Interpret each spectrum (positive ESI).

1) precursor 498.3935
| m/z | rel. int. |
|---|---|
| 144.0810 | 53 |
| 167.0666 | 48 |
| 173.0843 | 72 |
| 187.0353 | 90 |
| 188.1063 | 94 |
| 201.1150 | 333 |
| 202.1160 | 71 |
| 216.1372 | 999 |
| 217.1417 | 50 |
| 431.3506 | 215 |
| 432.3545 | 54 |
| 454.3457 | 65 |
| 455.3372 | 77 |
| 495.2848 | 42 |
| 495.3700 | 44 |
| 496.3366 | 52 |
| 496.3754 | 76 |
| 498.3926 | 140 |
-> Tentative composition C32H52NO3+. (p = 0.57). Retention 12.9 min.

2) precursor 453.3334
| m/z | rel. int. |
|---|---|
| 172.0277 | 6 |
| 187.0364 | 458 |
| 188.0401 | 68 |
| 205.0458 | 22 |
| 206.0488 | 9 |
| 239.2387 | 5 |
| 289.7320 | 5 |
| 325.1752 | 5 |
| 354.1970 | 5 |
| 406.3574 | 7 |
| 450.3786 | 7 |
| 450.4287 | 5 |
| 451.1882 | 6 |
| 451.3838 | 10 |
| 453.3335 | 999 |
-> Tentative composition C28H46NaO3+. (p = 0.58). Retention 12.9 min.
Chance of each structure for C28H46O3 [M+Na]+: 11% Cc1c(O)cc2c(c1C=O)OC(C)(CCCC(C)CCCC(C)CCCC(C)C)CC2; 10% Cc1cc(O)c(C=O)c2c1OC(C)(CCCC(C)CCCC(C)CCCC(C)C)CC2; 6% CC(=O)c1c(O)ccc2c1OC(C)(CCCC(C)CCCC(C)CCCC(C)C)CC2; 4% CC(=O)c1cc2c(cc1O)OC(C)(CCCC(C)CCCC(C)CCCC(C)C)CC2; 69% none of these

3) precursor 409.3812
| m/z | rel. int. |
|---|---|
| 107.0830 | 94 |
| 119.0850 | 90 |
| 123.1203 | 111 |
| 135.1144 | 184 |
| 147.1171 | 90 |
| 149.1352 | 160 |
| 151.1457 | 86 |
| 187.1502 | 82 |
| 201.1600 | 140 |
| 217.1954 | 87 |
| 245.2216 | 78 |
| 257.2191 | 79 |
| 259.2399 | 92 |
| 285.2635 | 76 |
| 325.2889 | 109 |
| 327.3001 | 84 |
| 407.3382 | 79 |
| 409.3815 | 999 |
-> Composition C30H49+; not identified further. This scan alone may not settle the call. Retention 12.9 min.

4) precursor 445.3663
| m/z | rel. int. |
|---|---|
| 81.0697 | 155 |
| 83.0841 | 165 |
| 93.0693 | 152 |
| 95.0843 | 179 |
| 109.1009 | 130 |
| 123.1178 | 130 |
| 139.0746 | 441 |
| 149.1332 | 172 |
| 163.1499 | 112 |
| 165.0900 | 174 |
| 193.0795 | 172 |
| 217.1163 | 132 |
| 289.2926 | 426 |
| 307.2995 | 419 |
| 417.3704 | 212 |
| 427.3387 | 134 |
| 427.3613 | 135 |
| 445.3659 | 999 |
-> Losses from the precursor: CO to 417.3704. Tentative composition C29H49O3+. Retention 12.9 min.

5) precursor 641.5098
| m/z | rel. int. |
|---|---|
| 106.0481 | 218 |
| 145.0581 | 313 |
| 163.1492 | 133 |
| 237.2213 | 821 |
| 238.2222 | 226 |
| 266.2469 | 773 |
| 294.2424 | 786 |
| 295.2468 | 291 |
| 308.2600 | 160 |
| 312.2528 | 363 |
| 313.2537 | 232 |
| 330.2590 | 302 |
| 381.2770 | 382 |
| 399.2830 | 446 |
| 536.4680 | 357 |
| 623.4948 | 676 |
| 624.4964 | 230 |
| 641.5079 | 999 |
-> Main product ions: 623.4948 C36H67N2O6+, 294.2424 C18H32NO2+, 266.2469 C17H32NO+, 237.2213 C16H29O+. C36H69N2O7+; most likely C36H68N2O7 as [M+H]+. No structure assigned. Class: Carboxylic acids and derivatives. (p = 0.97). Retention 12.9 min.
Chance of each structure for C36H68N2O7 [M+H]+: 14% Topostin D (D640), CCCCCCCCCCCCCC(CC(=O)NCC(=O)NC(CO)C(=O)O)OC(=O)CCCCCCCCCCCC(C)C; 14% CC(C)CCCCCCCCCCCC(=O)OC(CCCCCCCCCCC(C)C)CC(=O)NCC(=O)NC(CO)C(=O)O; 4% NAGlySer 15:0/16:0, CCCCCCCCCCCCCCC(=O)OC(CCCCCCCC)CCCCCCC(=O)NCC(=O)NC(CO)C(=O)O; 68% none of these

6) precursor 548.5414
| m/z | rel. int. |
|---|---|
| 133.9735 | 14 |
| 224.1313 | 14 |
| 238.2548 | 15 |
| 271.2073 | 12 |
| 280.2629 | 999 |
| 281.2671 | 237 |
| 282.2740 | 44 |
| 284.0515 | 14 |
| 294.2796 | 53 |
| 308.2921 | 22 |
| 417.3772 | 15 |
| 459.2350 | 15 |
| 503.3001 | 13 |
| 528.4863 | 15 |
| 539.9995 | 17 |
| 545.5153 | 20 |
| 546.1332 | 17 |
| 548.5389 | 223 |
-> Ranked ion formulas (unconfirmed): C36H70NO2+ (score 0.54, explains 35%). Retention 13.0 min.

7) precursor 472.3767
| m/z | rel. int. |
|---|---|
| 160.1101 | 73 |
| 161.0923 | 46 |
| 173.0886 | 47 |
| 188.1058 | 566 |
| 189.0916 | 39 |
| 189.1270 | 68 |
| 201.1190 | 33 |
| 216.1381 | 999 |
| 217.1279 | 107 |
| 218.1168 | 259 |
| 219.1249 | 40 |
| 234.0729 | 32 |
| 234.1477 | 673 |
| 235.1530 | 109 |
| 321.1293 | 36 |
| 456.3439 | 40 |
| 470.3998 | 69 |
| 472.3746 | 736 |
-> Peaks explained: 234.1477 C14H20NO2+, 216.1381 C14H18NO+. Tentative composition C30H50NO3+. (p = 0.70). Retention 13.0 min.

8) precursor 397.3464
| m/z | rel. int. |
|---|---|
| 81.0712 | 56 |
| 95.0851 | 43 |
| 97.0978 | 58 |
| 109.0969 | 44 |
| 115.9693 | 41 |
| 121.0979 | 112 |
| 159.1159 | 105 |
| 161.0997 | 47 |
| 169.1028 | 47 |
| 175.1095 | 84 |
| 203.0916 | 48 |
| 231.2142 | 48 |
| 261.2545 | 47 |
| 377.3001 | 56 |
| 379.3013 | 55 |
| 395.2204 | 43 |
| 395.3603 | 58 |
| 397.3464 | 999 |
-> Tentative composition C28H45O+. Retention 13.1 min.

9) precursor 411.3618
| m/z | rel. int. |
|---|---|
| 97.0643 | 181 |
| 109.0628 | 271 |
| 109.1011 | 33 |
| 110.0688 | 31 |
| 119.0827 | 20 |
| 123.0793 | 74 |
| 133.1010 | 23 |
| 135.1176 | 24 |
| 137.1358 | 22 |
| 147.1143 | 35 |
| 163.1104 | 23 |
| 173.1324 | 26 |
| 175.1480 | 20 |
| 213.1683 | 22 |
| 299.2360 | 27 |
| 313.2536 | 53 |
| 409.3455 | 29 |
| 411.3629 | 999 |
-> Assigned ions: 313.2536 C22H33O+, 299.2360 C21H31O+, 173.1324 C13H17+, 123.0793 C8H11O+, 109.1011 C8H13+, 97.0643 C6H9O+. C29H47O+; most likely C29H46O as [M+H]+. No structure assigned. Retention 13.1 min.

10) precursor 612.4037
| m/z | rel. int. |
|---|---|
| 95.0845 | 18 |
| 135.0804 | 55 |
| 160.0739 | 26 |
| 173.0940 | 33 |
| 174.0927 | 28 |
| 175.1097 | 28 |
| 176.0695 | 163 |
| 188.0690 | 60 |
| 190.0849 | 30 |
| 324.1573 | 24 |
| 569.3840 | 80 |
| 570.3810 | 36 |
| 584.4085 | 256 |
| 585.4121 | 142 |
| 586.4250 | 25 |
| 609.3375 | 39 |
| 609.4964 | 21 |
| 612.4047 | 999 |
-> Losses from the precursor: CO to 584.4085. By mass alone: 135.0804 C9H11O+, 95.0845 C7H11+. Retention 13.1 min.

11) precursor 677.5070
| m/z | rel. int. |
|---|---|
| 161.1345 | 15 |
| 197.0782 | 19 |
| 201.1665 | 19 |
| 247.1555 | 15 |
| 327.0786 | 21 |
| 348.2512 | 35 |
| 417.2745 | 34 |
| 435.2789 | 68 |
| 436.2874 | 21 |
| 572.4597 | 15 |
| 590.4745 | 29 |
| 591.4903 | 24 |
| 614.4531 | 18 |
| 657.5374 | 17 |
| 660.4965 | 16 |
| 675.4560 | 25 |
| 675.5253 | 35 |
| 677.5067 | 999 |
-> Assigned ions: 591.4903 C32H67N2O7+, 197.0782 C8H14NaO4+. Tentative composition C37H70N2NaO7+. Retention 13.2 min.

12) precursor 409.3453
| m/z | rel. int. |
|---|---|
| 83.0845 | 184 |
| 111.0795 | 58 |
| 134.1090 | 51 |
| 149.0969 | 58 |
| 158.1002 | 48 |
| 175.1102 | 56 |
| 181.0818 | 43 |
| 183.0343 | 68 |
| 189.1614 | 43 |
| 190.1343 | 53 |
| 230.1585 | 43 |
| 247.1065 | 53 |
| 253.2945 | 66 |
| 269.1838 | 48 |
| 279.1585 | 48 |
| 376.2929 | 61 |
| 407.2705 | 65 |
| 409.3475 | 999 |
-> By mass alone: 83.0845 C6H11+. Retention 13.2 min.

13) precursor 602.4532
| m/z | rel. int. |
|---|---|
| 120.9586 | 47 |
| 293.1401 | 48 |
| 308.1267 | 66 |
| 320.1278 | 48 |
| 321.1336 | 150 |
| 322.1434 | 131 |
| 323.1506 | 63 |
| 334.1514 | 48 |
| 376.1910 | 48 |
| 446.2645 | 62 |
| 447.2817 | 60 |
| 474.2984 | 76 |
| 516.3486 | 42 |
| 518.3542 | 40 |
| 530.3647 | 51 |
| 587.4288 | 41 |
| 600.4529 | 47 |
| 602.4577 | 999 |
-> Ranked ion formulas (unconfirmed): C33H65NO6P+ (score 0.29, explains 64%). Retention 13.2 min.

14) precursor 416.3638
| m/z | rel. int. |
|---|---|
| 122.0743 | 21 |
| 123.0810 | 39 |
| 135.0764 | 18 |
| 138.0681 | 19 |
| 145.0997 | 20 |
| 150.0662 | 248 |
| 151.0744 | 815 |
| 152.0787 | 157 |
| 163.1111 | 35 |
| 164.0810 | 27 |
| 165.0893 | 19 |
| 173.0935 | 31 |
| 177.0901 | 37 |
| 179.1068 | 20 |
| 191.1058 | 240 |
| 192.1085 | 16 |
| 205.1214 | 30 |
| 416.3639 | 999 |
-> Ranked ion formulas (unconfirmed): C26H46N3O+ (score 0.11, explains 66%). Retention 13.2 min.

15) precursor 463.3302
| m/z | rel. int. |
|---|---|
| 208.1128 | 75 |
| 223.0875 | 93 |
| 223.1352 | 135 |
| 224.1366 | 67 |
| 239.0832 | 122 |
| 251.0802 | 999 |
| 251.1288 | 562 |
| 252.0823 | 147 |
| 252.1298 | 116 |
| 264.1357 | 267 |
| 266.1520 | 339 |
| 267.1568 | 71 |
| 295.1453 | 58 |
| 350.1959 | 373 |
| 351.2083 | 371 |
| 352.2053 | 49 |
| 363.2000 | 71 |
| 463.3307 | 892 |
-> C30H43N2O2+; most likely C30H42N2O2 as [M+H]+. No structure assigned. This scan alone may not settle the call. (p = 0.74). Retention 13.2 min.
Chance of each structure for C30H42N2O2 [M+H]+: 24% 1,4-bis(octylamino)anthracene-9,10-dione, CCCCCCCCNc1ccc(NCCCCCCCC)c2c1C(=O)c1ccccc1C2=O; 3% 1-(2-ethylhexylamino)-4-(octylamino)anthracene-9,10-dione, CCCCCCCCNc1ccc(NCC(CC)CCCC)c2c1C(=O)c1ccccc1C2=O; 73% none of these

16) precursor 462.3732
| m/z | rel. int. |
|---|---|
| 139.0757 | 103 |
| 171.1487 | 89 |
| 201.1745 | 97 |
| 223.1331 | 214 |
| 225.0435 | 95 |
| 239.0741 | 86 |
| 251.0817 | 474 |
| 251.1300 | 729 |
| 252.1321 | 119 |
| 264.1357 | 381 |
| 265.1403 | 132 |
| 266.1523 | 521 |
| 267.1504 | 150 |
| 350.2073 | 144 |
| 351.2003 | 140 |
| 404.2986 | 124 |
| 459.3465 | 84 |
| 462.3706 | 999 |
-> By mass alone: 139.0757 C8H11O2+. Retention 13.3 min.

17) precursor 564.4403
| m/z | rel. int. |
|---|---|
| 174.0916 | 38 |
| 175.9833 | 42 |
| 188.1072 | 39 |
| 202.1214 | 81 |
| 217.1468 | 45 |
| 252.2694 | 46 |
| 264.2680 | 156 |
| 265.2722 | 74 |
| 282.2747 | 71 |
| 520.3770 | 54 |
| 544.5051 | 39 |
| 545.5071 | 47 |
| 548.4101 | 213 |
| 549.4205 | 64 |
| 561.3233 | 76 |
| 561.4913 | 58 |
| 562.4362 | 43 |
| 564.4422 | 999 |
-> Ranked ion formulas (unconfirmed): C37H58NO3+ (score 0.46, explains 49%). Retention 13.3 min.

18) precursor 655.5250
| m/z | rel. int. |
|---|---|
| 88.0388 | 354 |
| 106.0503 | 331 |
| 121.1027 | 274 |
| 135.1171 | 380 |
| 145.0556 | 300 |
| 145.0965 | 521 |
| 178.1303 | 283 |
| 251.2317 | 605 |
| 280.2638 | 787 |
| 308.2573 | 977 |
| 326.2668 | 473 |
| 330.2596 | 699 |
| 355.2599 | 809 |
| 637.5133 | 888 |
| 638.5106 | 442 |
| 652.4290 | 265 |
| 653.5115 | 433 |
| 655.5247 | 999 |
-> Losses from the precursor: H2O to 637.5133. Tentative composition C37H71N2O7+. Retention 13.3 min.

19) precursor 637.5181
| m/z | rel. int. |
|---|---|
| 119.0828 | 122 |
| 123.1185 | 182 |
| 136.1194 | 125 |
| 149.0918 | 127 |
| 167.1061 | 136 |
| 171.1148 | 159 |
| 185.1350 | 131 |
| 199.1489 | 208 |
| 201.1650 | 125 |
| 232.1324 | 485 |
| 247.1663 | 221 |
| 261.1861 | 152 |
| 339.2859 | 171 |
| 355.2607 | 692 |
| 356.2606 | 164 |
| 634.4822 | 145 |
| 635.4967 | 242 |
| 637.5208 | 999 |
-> Tentative composition C42H69O4+. This scan alone may not settle the call. Some main peaks are unassigned, so the spectrum may be mixed. Retention 13.3 min.

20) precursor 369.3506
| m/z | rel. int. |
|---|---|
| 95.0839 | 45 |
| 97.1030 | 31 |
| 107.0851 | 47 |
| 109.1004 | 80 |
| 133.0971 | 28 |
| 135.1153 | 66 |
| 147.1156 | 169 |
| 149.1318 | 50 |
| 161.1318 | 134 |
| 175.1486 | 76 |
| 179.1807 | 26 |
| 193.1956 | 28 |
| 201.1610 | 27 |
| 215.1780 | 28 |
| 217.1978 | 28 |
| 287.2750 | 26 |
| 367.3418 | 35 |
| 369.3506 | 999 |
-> Composition C27H45+; not identified further. Class: Steroids and steroid derivatives. This scan alone may not settle the call. (p = 0.98). Retention 13.3 min.

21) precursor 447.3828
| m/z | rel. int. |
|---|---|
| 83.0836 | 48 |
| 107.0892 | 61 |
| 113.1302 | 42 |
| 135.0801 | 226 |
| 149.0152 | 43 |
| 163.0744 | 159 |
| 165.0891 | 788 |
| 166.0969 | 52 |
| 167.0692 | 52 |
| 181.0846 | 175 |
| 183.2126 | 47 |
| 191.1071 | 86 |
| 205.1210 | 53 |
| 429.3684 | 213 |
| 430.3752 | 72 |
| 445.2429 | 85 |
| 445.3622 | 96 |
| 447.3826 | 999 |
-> Tentative composition C29H51O3+. This scan alone may not settle the call. Retention 13.3 min.

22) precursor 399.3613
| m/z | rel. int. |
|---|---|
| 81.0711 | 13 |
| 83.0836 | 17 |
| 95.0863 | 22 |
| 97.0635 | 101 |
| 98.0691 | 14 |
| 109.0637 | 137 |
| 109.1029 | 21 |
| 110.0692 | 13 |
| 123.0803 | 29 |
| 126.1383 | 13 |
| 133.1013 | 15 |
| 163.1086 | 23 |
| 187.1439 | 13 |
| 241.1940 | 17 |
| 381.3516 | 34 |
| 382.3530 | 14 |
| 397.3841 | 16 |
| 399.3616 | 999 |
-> Losses from the precursor: H2O to 381.3516. C28H47O+; most likely C28H46O as [M+H]+. No structure assigned. Class: Steroids and steroid derivatives. This scan alone may not settle the call. (p = 0.92). Retention 13.3 min.
Chance of each structure for C28H46O [M+H]+: 43% campest-4-en-3-one, CC(C)C(C)CCC(C)C1CCC2C3CCC4=CC(=O)CCC4(C)C3CCC12C; 9% CCC(C)CCCC(C)C1CCC2C3CCC4=CC(=O)CCC4(C)C3CCC12C; 4% CCC(CCCC1CCC2C3CCC4=CC(=O)CCC4(C)C3CCC12C)C(C)C; 4% CC(C)CCCC(C)C1CCC2C3C(C)CC4=CC(=O)CCC4(C)C3CCC12C; 4% CC(C)CCCC(C)C1CCC2C3CC(C)C4=CC(=O)CCC4(C)C3CCC12C; 36% none of these

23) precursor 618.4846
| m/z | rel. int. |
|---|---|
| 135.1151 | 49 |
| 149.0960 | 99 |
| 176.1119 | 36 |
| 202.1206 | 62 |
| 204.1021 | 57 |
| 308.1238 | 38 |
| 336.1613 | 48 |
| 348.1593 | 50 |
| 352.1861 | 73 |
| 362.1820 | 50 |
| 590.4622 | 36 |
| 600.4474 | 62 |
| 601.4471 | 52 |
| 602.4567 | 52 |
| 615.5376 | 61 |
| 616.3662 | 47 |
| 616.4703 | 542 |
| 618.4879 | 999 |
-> Ranked ion formulas (unconfirmed): C34H69NO6P+ (score 0.60, explains 61%). The first would be C34H68NO6P as [M+H]+. Assuming C34H69NO6P+: peaks explained: 352.1861 C15H31NO6P+, 204.1021 C12H14NO2+, 149.0960 C10H13O+. Retention 13.3 min.

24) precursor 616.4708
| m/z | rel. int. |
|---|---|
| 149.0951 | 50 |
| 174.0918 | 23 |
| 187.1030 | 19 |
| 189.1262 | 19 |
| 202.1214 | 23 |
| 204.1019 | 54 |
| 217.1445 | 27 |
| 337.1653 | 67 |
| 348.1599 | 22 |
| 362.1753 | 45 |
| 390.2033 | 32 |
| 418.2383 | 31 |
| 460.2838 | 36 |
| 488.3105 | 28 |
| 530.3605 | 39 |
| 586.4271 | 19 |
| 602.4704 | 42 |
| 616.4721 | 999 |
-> Ranked ion formulas (unconfirmed): C41H62NO3+ (score 0.51, explains 91%). Retention 13.4 min.

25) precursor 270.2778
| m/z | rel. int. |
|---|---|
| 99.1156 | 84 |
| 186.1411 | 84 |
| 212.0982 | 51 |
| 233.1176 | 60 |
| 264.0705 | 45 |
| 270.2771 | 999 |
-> Tentative composition C17H36NO+. This scan alone may not settle the call. Retention 13.4 min.

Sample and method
Sample origin: Mus musculus
MS platform: maXis
Health: autism spectrum disorder model
Data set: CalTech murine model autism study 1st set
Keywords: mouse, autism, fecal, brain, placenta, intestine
